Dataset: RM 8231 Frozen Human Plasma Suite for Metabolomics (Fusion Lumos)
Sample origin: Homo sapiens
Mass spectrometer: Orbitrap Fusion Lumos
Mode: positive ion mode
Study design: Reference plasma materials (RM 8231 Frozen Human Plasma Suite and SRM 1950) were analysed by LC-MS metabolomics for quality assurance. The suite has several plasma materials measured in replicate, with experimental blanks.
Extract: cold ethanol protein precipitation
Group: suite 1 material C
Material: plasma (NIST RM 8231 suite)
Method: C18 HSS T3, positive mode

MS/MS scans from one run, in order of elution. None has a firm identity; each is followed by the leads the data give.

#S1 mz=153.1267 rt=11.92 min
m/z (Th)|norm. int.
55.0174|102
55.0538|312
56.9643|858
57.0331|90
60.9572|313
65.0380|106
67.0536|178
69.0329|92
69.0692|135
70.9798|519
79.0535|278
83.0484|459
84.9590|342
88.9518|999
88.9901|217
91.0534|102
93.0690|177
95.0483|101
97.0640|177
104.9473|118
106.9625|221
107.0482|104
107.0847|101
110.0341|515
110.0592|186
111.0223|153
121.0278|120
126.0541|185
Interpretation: Ion C10H17O+, likely [M+H]+ of C10H16O; structure open. Much of the strong signal is not assigned to this ion.

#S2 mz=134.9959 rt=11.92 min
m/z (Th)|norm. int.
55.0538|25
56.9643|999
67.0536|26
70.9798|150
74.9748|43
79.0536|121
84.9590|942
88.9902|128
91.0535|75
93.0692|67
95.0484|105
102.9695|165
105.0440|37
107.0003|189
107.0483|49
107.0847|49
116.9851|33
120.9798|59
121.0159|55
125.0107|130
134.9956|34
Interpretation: Likely calcium adduct ion: CaC2H7O4+.

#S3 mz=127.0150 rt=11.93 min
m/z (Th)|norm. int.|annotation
53.0382|188|
55.0175|341|
57.0331|48|
62.9286|84|
71.0486|101|
81.0329|78|
81.0692|27|
97.0070|21|
98.9835|999|H4O4P+ (C2H4 lost)
99.0433|42|
109.0277|47|
113.0181|61|
127.0151|26|C2H8O4P+ (precursor)
Interpretation: [M+H]+ of C2H7O4P, probably Ethyl dihydrogen phosphate, CCOP(=O)(O)O.
Structure candidates for C2H7O4P [M+H]+, most likely first: Ethyl dihydrogen phosphate, CCOP(=O)(O)O 0.71; CCOO[PH](=O)O (in silico) 0.03; none of these 0.26

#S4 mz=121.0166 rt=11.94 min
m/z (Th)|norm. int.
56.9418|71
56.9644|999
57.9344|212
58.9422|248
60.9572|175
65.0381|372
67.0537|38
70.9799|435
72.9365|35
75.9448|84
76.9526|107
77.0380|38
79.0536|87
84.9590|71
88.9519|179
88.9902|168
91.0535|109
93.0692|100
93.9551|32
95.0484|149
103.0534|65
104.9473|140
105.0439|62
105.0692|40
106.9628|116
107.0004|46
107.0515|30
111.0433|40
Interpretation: Likely inorganic or metal-containing ion.

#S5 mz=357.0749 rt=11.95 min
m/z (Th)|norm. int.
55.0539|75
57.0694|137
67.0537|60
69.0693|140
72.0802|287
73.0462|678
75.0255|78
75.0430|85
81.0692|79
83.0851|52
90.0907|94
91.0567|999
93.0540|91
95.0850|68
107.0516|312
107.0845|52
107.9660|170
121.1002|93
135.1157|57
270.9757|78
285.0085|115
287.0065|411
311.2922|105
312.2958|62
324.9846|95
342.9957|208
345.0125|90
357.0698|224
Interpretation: Small ions: 135.1157 C10H15+, 121.1002 C9H13+, 107.0845 C8H11+, 95.0850 C7H11+, 93.0540 C3H9O3+, 90.0907 C4H12NO+, 83.0851 C6H11+, 81.0692 C6H9+, 75.0430 C3H7O2+, 72.0802 C4H10N+, 69.0693 C5H9+, 67.0537 C5H7+, 57.0694 C4H9+, 55.0539 C4H7+. Formula: undetermined. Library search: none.

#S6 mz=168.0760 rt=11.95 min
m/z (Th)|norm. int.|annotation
55.0174|66|C3H3O+
55.0539|61|C4H7+
56.0490|82|C3H6N+
56.9644|100|
59.9400|667|
67.0537|98|C5H7+
69.0442|300|C3H5N2+ (C4H5NO2 lost)
71.9512|78|
77.9505|284|
80.0487|98|C5H6N+ (C2H4N2O2 lost)
84.9591|250|
91.9660|214|
94.0644|224|C6H8N+ (CH2N2O2 lost)
98.0592|102|C5H8NO+ (C2H2N2O lost)
107.9609|76|
108.0435|74|C6H6NO+ (CH4N2O lost)
109.9766|67|
112.0861|247|C5H10N3+ (C2O2 lost)
114.0654|154|C4H8N3O+ (C3H2O lost)
122.0592|238|
122.0959|72|
124.0384|108|C6H6NO2+ (CH4N2 lost)
126.0540|180|C6H8NO2+ (CH2N2 lost)
139.9505|61|
140.0810|999|C6H10N3O+ (CO lost)
150.0540|176|
154.0490|120|
168.0778|249|
Interpretation: Tentative composition C7H10N3O2+.

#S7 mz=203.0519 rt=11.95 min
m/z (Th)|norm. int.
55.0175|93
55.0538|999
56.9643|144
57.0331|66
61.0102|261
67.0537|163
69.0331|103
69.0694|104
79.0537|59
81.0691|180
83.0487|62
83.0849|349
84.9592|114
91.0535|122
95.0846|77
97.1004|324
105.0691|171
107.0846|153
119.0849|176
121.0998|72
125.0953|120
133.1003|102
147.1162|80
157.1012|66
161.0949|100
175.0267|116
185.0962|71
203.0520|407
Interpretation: Tentative composition C12H11OS+. May be an in-source fragment.

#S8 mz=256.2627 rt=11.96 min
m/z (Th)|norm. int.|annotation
55.0539|37|C4H7+
57.0694|234|C4H9+
69.0693|40|C5H9+
71.0849|71|C5H11+
74.0594|59|C3H8NO+
81.0695|21|C6H9+
83.0847|36|C6H11+
84.9590|52|
87.0725|17|
88.0750|239|C4H10NO+
100.0746|16|C5H10NO+
102.0906|121|C5H12NO+
108.0434|18|
112.8458|14|
116.1062|41|C6H14NO+
162.0545|18|
225.0427|18|
228.1013|28|
229.0001|40|
256.2625|999|C16H34NO+ (precursor)
Interpretation: [M+H]+ of C16H33NO; probably Palmitamide, CCCCCCCCCCCCCCCC(N)=O or a near isomer. Class: Fatty Acyls.
Structure candidates for C16H33NO [M+H]+, most likely first: Palmitamide, CCCCCCCCCCCCCCCC(N)=O 0.44; none of these 0.56

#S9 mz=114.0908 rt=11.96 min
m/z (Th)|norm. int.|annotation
54.0335|37|C3H4N+ (C3H8O lost)
55.0174|100|C3H3O+ (C3H9N lost)
55.0539|93|C4H7+ (C2H5NO lost)
56.0491|72|C3H6N+ (C3H6O lost)
57.0444|21|
58.0284|36|C2H4NO+ (C4H8 lost)
58.0647|83|C3H8N+ (C3H4O lost)
67.0537|28|C5H7+ (CH5NO lost)
68.0490|507|C4H6N+ (C2H6O lost)
69.0331|38|C4H5O+ (C2H7N lost)
69.0693|113|C5H9+ (CH3NO lost)
70.0282|43|C3H4NO+ (C3H8 lost)
70.0646|275|C4H8N+ (C2H4O lost)
71.0316|99|
71.0486|66|C4H7O+ (C2H5N lost)
72.0438|155|C3H6NO+ (C3H6 lost)
72.0802|23|C4H10N+ (C2H2O lost)
79.0535|78|C6H7+ (H2O + NH3 lost)
81.0567|35|
82.0281|85|
84.0801|197|C5H10N+ (CH2O lost)
86.0595|167|C4H8NO+ (C2H4 lost)
86.0706|247|
86.0958|29|C5H12N+ (CO lost)
96.0437|62|
96.0802|88|C6H10N+ (H2O lost)
97.0107|64|
114.0906|999|C6H12NO+ (precursor)
Interpretation: Ion C6H12NO+, likely [M+H]+ of C6H11NO; structure open.
Structure candidates for C6H11NO [M+H]+, most likely first: Caprolactam, OC1=NCCCCC1 0.33; 2-imino-4-methylpentanal, CC(C)CC(=N)C=O 0.05; 2-iminohexanal, CCCCC(=N)C=O 0.05; none of these 0.57

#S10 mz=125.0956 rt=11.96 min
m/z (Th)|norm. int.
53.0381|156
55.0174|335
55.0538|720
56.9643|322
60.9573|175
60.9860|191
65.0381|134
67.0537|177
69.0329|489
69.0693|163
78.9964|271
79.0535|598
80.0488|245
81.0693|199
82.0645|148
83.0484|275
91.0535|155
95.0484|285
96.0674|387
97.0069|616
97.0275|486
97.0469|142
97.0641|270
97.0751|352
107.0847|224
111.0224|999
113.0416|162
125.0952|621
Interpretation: Ion C8H13O+, likely [M+H]+ of C8H12O; structure open.

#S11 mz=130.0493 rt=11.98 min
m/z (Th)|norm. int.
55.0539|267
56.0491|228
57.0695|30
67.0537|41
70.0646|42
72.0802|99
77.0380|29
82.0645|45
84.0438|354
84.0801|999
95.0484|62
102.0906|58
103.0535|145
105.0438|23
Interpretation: Ion C5H8NO3+, likely [M+H]+ of C5H7NO3; structure open.

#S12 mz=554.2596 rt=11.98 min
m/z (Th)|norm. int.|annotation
70.0645|990|C4H8N+
80.9471|43|
86.0958|36|
107.9661|61|
110.0708|35|
113.0361|25|
120.0801|169|C8H10N+
120.0885|35|
157.0961|164|C7H13N2O2+
166.0858|45|C9H12NO2+
167.0815|41|
177.1011|216|C10H13N2O+
185.0908|180|C8H13N2O3+
191.8995|29|
205.0964|113|C11H13N2O2+
215.1166|35|
261.1236|40|
263.1380|999|C14H19N2O3+
292.1288|46|
327.7648|26|
332.1591|49|C17H22N3O4+
350.1695|117|C17H24N3O5+
Interpretation: [M+H]+ of C28H35N5O7; probably NCC(=O)NC(Cc1ccccc1)C(=O)NC(CO)C(=O)N1CCCC1C(=O)NC(Cc1ccccc1)C(=O)O or a near isomer.
Structure candidates for C28H35N5O7 [M+H]+, most likely first: NCC(=O)NC(Cc1ccccc1)C(=O)NC(CO)C(=O)N1CCCC1C(=O)NC(Cc1ccccc1)C(=O)O 0.75; none of these 0.25

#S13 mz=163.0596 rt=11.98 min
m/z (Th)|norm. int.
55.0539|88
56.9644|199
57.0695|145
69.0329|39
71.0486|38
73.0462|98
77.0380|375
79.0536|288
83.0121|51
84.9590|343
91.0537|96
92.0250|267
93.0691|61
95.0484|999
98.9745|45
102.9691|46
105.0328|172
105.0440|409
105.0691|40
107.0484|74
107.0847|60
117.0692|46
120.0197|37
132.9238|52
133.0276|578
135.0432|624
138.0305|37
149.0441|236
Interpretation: Tentative composition C6H11O5+. A better scan would help confirm this.

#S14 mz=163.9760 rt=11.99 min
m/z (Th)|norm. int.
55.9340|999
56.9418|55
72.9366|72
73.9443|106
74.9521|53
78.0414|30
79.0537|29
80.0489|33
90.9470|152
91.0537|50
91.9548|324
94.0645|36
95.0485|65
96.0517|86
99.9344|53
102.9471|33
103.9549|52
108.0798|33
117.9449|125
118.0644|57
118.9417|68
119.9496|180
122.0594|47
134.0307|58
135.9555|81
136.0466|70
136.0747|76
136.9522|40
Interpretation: Likely inorganic or metal-containing ion.

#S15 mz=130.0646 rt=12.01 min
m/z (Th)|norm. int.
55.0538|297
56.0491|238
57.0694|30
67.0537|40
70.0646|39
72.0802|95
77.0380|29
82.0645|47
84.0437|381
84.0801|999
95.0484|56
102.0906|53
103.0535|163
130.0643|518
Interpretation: Tentative composition C9H8N+. The call may need more than this one scan. Much of the strong signal is not assigned to this ion.

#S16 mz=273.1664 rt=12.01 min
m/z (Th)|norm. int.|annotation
55.0538|68|C4H7+
56.9644|53|
69.0693|44|C5H9+
72.0804|45|
79.0538|48|C6H7+
81.0327|43|C5H5O+
81.0691|96|C6H9+
95.0849|71|C7H11+
135.9004|45|
273.1661|999|C12H26NaO5+ (precursor)
Interpretation: Ion C12H26NaO5+, likely [M+Na]+ of C12H26O5; structure open. This ion alone may not settle the call.

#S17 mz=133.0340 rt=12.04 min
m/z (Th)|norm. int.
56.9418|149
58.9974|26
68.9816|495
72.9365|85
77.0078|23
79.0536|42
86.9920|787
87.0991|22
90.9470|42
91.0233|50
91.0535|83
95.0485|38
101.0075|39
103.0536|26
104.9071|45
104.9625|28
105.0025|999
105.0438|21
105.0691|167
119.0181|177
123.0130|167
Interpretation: Likely magnesium adduct ion: MgC3H9O4+.

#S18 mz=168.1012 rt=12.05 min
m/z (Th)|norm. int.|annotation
59.9400|266|
67.0537|38|
69.0442|110|
77.0379|88|C6H5+ (C3H9NO2 lost)
77.9504|108|
79.0536|49|C6H7+ (C3H7NO2 lost)
80.0489|36|
84.0801|36|
84.9590|56|
91.0535|107|C7H7+ (C2H7NO2 lost)
91.9659|88|
93.0691|491|C7H9+ (C2H5NO2 lost)
94.0645|84|C6H8N+ (C3H6O2 lost)
95.0484|193|C6H7O+ (C3H7NO lost)
105.0441|58|
107.9608|41|
108.0800|36|
109.9764|42|
112.0860|76|
120.0800|999|C8H10N+ (CH4O2 lost)
122.0593|74|C7H8NO+ (C2H6O lost)
122.0956|35|
126.0540|56|C6H8NO2+ (C3H6 lost)
136.0749|102|C8H10NO+ (CH4O lost)
140.0810|320|
150.0540|60|
150.0904|369|C9H12NO+ (H2O lost)
168.1010|987|C9H14NO2+ (precursor)
Interpretation: [M+H]+ of C9H13NO2, probably (4-methoxy-3,5-dimethyl-2-pyridinyl)methanol, COc1c(C)cnc(CO)c1C.
Structure candidates for C9H13NO2 [M+H]+, most likely first: (4-methoxy-3,5-dimethyl-2-pyridinyl)methanol, COc1c(C)cnc(CO)c1C 0.72; none of these 0.28

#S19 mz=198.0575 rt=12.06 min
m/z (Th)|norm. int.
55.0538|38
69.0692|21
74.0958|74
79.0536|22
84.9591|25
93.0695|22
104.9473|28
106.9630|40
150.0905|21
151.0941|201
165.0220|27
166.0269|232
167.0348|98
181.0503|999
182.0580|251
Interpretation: Ion formula C9H12NO2S+; adduct and structure open. A better scan would help confirm this. Much of the strong signal is not assigned to this ion.
